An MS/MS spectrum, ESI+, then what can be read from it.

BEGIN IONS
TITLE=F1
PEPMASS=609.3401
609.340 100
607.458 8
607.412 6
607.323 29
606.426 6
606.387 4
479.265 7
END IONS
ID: Ion formula probably C34H50NaO8+. It comes off at 496 s.

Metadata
Organism or sample type: Homo sapiens
Instrument: maXis
Sample metadata: method: C18 RP-UHPLC, positive, Bruker maXis Impact; treatment: before probiotic supplement; clinical group: pregnant; material: rectal swab
Study: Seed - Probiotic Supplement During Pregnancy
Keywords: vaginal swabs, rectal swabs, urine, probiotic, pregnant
